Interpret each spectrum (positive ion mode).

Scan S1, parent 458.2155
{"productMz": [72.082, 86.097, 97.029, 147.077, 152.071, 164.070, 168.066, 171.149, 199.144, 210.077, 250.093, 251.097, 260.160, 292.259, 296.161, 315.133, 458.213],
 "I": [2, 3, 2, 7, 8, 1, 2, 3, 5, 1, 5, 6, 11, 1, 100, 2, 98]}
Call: Low-mass fragments fit 152.071 C8H10NO2+, 147.077 C5H11N2O3+. No confident formula. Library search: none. Retention time: 1.9 min.

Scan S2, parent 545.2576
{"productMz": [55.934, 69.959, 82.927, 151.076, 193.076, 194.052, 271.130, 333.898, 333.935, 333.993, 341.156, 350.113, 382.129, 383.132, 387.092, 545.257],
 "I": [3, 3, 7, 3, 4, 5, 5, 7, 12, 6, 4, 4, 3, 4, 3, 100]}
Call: Composition C24H42NaO12+; not identified further. This ion alone may not settle the call. Retention time: 3.5 min.

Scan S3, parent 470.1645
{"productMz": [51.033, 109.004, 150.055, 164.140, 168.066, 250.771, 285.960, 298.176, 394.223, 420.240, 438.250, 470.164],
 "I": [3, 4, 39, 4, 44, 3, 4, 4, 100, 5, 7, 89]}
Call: Tentative composition C21H28NO11+. This scan alone may not settle the call. Retention time: 3.7 min.

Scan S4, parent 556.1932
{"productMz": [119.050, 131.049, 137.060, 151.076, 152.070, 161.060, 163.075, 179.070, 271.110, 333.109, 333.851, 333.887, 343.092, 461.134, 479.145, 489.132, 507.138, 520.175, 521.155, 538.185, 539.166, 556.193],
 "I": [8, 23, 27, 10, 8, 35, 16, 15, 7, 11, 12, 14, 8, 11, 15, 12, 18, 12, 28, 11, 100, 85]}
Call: Losses from the precursor: NH3 to 539.166, H2O to 538.185, H2O + NH3 to 521.155. Tentative formulas, best first: C27H30N3O10+ 0.69; C28H34N3O5S2+ 0.11. Assuming C27H30N3O10+: fragments: 539.166 C27H27N2O10+, 538.185 C27H28N3O9+, 521.155 C27H25N2O9+, 489.132 C26H21N2O8+, 479.145 C25H23N2O8+, 461.134 C25H21N2O7+, 343.092 C17H15N2O6+, 333.109 C16H17N2O6+, 179.070 C10H11O3+, 163.075 C10H11O2+, 161.060 C10H9O2+, 152.070 C8H10NO2+, 151.076 C9H11O2+, 137.060 C8H9O2+, 131.049 C9H7O+, 119.050 C8H7O+. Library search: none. Retention time: 3.8 min.

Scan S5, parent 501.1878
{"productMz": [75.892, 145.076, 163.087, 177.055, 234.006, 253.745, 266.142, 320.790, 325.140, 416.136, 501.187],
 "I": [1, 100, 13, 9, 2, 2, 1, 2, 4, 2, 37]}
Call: Low-mass fragments fit 145.076 C9H9N2+. Tentative formulas, best first: C25H29N2O9+ 0.24; C26H33N2O4S2+ 0.11. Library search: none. Retention time: 4.0 min.

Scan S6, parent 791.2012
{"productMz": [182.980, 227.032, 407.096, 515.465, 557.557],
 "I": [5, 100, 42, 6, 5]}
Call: Tentative composition C34H40NaO20+. Confidence 0.88. Retention time: 4.3 min.
Ranked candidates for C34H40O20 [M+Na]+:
- 0.11 viscumneoside VII, COc1cc(O)c2c(=O)c(OC3OC(COC(=O)CC(C)(O)CC(=O)O)C(O)C(O)C3OC3OCC(O)(CO)C3O)c(-c3ccc(O)c(OC)c3)oc2c1
- 0.05 Oxytroflavoside E, COc1cc(O)c2c(=O)c(OC3OC(COC(=O)CC(C)(O)CC(=O)O)C(O)C(O)C3O)c(-c3ccc(OC4OC(CO)C(O)C(O)C4O)cc3)oc2c1
- 0.04 CC(=O)OC1C(C)OC(OCC2OC(Oc3c(-c4ccc(O)cc4)oc4cc(O)cc(O)c4c3=O)C(OC3OCC(O)C(O)C3O)C(O)C2O)C(O)C1O
- 0.80 other
Peak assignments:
- 227.032 C11H8NaO4+
- 407.096 C17H20NaO10+

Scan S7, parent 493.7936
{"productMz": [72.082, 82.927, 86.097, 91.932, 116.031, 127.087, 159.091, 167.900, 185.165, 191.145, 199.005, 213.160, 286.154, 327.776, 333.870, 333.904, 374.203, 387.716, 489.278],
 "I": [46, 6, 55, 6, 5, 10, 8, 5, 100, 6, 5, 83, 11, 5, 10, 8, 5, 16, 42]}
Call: Low-mass fragments fit 159.091 C10H11N2+, 127.087 C6H11N2O+, 86.097 C5H12N+, 72.082 C4H10N+. Often a marker: 86.097 (leucine or isoleucine immonium); isomers are possible. No confident formula. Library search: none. Retention time: 4.3 min.

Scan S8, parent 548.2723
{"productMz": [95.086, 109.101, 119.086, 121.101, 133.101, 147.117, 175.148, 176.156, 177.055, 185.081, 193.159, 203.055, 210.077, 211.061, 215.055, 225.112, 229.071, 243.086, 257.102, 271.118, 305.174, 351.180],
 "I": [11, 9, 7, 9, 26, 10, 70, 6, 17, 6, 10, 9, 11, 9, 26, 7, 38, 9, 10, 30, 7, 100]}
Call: C25H42NO12+; most likely C25H38O12 as [M+NH4]+. No structure assigned. Confidence 0.90. Retention time: 4.3 min.
Peak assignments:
- 95.086 C7H11+
- 109.101 C8H13+
- 119.086 C9H11+
- 121.101 C9H13+
- 133.101 C10H13+
- 147.117 C11H15+
- 175.148 C13H19+
- 177.055 C10H9O3+
- 185.081 C9H13O4+
- 193.159 C13H21O+
- 203.055 C8H11O6+
- 210.077 C10H12NO4+
- 211.061 C10H11O5+
- 215.055 C9H11O6+
- 225.112 C12H17O4+
- 229.071 C10H13O6+
- 243.086 C11H15O6+
- 257.102 C12H17O6+
- 271.118 C13H19O6+
- 305.174 C18H25O4+
- 351.180 C19H27O6+

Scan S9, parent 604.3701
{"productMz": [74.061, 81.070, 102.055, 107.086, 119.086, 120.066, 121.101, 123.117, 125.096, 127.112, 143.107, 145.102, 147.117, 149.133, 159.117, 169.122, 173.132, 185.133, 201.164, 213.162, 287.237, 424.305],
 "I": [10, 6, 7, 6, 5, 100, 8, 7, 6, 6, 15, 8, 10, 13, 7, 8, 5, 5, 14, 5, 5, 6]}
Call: Tentative composition C30H54NO11+. Confidence 0.79. Retention time: 4.5 min.
Peak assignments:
- 74.061 C3H8NO+
- 81.070 C6H9+
- 102.055 C4H8NO2+
- 107.086 C8H11+
- 119.086 C9H11+
- 120.066 C4H10NO3+
- 121.101 C9H13+
- 123.117 C9H15+
- 125.096 C8H13O+
- 127.112 C8H15O+
- 143.107 C8H15O2+
- 145.102 C11H13+
- 147.117 C11H15+
- 149.133 C11H17+
- 159.117 C12H15+
- 169.122 C10H17O2+
- 173.132 C13H17+
- 185.133 C14H17+
- 201.164 C15H21+
- 287.237 C20H31O+
- 424.305 C24H42NO5+

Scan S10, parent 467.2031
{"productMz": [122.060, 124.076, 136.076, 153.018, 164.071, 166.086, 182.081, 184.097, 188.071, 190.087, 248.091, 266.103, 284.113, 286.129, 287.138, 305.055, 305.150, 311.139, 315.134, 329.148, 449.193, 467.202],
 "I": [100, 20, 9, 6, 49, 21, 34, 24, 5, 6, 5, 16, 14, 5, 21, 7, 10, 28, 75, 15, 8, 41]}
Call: Tentative composition C22H31N2O9+. Confidence 0.59. Retention time: 4.6 min.
Peak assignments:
- 122.060 C7H8NO+
- 124.076 C7H10NO+
- 136.076 C8H10NO+
- 153.018 C7H5O4+
- 164.071 C9H10NO2+
- 166.086 C9H12NO2+
- 182.081 C9H12NO3+
- 184.097 C9H14NO3+
- 188.071 C11H10NO2+
- 190.087 C11H12NO2+
- 248.091 C13H14NO4+
- 266.103 C13H16NO5+
- 284.113 C13H18NO6+
- 286.129 C13H20NO6+
- 287.138 C16H19N2O3+
- 305.150 C16H21N2O4+
- 315.134 C17H19N2O4+
- 329.148 C15H23NO7+•
- 449.193 C22H29N2O8+
- 467.202 C22H31N2O9+ (precursor)

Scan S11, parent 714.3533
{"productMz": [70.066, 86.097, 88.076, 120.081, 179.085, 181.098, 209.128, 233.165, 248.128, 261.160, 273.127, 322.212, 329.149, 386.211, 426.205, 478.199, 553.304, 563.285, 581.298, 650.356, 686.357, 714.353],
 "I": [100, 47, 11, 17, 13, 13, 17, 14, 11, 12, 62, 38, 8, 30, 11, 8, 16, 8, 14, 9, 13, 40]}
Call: Low-mass fragments fit 120.081 C8H10N+, 88.076 C4H10NO+, 86.097 C5H12N+, 70.066 C4H8N+. Often a marker: 120.081 (phenylalanine immonium), 86.097 (leucine or isoleucine immonium), 70.066 (proline immonium); isomers are possible. No confident formula. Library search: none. Retention time: 4.9 min.

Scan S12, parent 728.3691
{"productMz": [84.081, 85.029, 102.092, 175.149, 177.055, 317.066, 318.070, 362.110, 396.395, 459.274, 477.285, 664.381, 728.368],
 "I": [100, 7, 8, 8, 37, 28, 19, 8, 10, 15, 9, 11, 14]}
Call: Low-mass fragments fit 102.092 C5H12NO+, 85.029 C4H5O2+, 84.081 C5H10N+. Often a marker: 84.081 (lysine or pipecolate immonium); isomers are possible. No confident formula. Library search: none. Retention time: 5.0 min.

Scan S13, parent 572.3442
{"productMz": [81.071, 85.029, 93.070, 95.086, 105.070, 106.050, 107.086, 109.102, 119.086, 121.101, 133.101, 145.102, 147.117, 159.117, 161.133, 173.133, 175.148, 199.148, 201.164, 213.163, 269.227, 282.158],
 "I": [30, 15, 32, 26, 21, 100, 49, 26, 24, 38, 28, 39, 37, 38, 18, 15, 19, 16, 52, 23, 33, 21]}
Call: Tentative composition C29H50NO10+. Confidence 0.82. Retention time: 5.0 min.
Peak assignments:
- 81.071 C6H9+
- 85.029 C4H5O2+
- 93.070 C7H9+
- 95.086 C7H11+
- 105.070 C8H9+
- 107.086 C8H11+
- 109.102 C8H13+
- 119.086 C9H11+
- 121.101 C9H13+
- 133.101 C10H13+
- 145.102 C11H13+
- 147.117 C11H15+
- 159.117 C12H15+
- 161.133 C12H17+
- 173.133 C13H17+
- 175.148 C13H19+
- 199.148 C15H19+
- 201.164 C15H21+
- 269.227 C20H29+

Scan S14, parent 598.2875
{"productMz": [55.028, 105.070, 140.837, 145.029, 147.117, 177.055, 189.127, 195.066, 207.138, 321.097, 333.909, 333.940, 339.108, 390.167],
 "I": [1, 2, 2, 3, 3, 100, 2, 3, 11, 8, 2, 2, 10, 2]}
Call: Tentative composition C29H44NO12+. Confidence 0.75. Retention time: 5.0 min.
Peak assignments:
- 177.055 C10H9O3+
- 207.138 C13H19O2+
- 321.097 C16H17O7+
- 339.108 C16H19O8+

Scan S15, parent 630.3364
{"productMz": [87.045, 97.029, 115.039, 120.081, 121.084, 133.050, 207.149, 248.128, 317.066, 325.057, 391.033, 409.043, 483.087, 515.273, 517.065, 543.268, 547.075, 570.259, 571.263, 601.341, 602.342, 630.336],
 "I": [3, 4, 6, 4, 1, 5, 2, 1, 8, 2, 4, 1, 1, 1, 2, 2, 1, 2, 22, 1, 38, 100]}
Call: Losses from the precursor: CO to 602.342, C3H9N to 571.263. Low-mass fragments fit 120.081 C8H10N+, 115.039 C5H7O3+, 97.029 C5H5O2+, 87.045 C4H7O2+. No confident formula. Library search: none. Retention time: 5.1 min.

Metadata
Organism or sample type: Celosia argentea
Acquired on: Orbitrap Fusion
Material: leaf
Setting: botanical garden, adult live plants
Study: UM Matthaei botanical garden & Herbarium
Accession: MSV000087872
